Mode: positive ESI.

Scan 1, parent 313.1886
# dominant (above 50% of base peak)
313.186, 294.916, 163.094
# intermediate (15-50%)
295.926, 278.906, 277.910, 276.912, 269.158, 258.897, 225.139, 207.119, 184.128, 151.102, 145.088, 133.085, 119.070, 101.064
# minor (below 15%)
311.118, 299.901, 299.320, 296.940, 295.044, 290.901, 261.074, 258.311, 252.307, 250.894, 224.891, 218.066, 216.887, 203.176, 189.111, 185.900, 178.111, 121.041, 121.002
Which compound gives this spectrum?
Ion formula probably C13H29O8+. This scan alone may not settle the call. tR 119 s.

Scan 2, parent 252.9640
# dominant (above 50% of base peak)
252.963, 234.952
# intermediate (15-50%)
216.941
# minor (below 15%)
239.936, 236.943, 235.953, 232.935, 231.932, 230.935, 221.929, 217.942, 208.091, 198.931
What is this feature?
Likely inorganic or metal-containing ion. (p = 0.80). tR 121 s.

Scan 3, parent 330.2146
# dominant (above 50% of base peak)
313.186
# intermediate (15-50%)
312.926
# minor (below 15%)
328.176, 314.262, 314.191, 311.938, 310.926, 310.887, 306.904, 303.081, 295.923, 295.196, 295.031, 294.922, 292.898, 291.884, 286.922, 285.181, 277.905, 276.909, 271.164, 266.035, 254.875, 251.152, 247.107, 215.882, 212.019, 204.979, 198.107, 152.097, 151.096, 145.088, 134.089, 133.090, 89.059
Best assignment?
Ion formula probably C13H32NO8+. This ion alone may not settle the call. (p = 0.56). tR 122 s.
Assigned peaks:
145.088: C7H13O3+
151.096: C6H15O4+
251.152: C11H23O6+
313.186: C13H29O8+

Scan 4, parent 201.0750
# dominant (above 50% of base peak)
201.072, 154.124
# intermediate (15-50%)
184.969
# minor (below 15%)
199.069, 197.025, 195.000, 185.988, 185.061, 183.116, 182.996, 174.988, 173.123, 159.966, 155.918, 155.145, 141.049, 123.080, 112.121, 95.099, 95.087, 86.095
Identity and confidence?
Likely inorganic or metal-containing ion. This scan alone may not settle the call. (p = 0.77). tR 122 s.

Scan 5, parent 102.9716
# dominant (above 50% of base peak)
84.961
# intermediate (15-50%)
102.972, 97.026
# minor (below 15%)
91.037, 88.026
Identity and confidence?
Likely inorganic or metal-containing ion. This scan alone may not settle the call. (p = 0.78). tR 126 s.

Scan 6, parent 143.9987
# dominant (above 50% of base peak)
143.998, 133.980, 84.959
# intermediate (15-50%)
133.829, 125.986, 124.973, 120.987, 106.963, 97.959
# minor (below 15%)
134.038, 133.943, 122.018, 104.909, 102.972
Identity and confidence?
Likely inorganic or metal-containing ion. (p = 0.80). tR 129 s.

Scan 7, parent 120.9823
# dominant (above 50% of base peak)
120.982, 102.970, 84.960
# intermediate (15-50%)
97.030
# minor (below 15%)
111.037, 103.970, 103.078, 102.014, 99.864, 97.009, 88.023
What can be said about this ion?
Likely inorganic or metal-containing ion. This scan alone may not settle the call. (p = 0.61). tR 130 s.

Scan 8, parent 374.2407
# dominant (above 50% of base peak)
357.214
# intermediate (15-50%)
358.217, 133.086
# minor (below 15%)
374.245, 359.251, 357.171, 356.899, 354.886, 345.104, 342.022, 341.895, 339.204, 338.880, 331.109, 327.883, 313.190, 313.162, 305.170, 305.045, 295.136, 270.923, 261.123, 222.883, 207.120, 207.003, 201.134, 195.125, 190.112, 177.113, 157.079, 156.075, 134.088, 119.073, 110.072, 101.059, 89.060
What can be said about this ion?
Likely formula C15H32O9 ([M+NH4]+, ion C15H36NO9+). This scan alone may not settle the call. (p = 0.91). tR 132 s.
Possible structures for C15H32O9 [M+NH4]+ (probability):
0.05 OCCOCCOCCOCCOCC(O)COCCOCCO (in silico)
0.05 1,3-bis[2-[2-(2-hydroxyethoxy)ethoxy]ethoxy]propan-2-ol, OCCOCCOCCOCC(O)COCCOCCOCCO
0.03 OCCOCCOCCOCCOCCOCC(O)COCCO (in silico)
0.87 none of these
Assigned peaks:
89.060: C4H9O2+
101.059: C5H9O2+
133.086: C6H13O3+
177.113: C8H17O4+
339.204: C15H31O8+
357.214: C15H33O9+

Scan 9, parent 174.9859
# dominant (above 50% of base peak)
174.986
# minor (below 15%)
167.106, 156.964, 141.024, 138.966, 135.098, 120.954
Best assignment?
Likely inorganic or metal-containing ion. This scan alone may not settle the call. (p = 0.56). tR 132 s.

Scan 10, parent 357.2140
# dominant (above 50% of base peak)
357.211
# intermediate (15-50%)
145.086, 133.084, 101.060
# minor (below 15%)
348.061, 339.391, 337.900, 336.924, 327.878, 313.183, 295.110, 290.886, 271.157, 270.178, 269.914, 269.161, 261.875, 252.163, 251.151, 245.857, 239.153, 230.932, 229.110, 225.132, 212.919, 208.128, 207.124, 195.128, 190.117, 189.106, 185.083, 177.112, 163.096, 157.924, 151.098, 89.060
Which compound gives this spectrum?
Ion formula probably C15H33O9+. (p = 0.58). tR 132 s.
Possible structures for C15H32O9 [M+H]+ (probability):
0.20 1,3-bis[2-[2-(2-hydroxyethoxy)ethoxy]ethoxy]propan-2-ol, OCCOCCOCCOCC(O)COCCOCCOCCO
0.18 OCCOCCOCC(COCCOCCO)OCCOCCO
0.08 OCCOCCOCCOCCOCCOCCOCC(O)CO
0.04 OCCOCCOCC(COCCO)(COCCO)COCCO
0.03 COC(O)COCCOCCOCCOCCOCCOCCO
0.47 none of these
Assigned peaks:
89.060: C4H9O2+
101.060: C5H9O2+
133.084: C6H13O3+
145.086: C7H13O3+
151.098: C6H15O4+
163.096: C7H15O4+
177.112: C8H17O4+
185.083: C9H13O4+
207.124: C9H19O5+
225.132: C9H21O6+
251.151: C11H23O6+
269.161: C11H25O7+
271.157: C14H23O5+
313.183: C13H29O8+
357.211: C15H33O9+ precursor

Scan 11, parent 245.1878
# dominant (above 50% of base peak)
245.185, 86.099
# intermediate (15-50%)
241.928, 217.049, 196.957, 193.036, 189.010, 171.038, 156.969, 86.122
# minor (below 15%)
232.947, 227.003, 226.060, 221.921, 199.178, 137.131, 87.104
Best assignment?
Ion formula probably C12H25N2O3+. This scan alone may not settle the call. tR 136 s.

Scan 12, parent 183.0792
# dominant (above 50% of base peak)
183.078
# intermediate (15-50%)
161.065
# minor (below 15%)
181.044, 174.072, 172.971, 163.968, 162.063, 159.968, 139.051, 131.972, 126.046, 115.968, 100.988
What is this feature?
Likely inorganic or metal-containing ion. This scan alone may not settle the call. (p = 0.69). tR 137 s.

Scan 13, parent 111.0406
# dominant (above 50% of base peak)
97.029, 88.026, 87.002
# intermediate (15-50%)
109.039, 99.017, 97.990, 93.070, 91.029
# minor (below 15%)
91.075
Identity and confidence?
Unassigned. tR 137 s.

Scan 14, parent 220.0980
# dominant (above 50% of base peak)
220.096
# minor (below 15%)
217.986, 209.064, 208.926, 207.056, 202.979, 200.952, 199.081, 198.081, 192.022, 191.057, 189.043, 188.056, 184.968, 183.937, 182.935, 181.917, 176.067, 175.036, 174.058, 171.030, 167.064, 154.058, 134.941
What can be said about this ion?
Ion formula probably C12H14NO3+. This scan alone may not settle the call. tR 141 s.

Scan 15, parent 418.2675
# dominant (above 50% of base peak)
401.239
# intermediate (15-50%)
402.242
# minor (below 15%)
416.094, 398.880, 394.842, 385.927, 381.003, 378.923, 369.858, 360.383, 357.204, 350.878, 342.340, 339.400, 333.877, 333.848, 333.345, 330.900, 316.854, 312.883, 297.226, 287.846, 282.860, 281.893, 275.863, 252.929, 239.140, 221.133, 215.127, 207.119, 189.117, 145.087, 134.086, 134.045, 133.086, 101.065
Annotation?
Ion formula probably C17H40NO10+. This ion alone may not settle the call. (p = 0.66). tR 143 s.
Assigned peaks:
133.086: C6H13O3+
145.087: C7H13O3+
207.119: C16H15+
221.133: C17H17+
401.239: C17H37O10+

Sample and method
Sample origin: Homo sapiens
Mass spectrometer: maXis
Method: C18 reverse phase, ESI positive, maXis
Clinical group: healthy
Extract: ethanol-water 1:1
Material: facial skin swab
Project: Shiseido skin samples
Keywords: skin, beauty products
Repository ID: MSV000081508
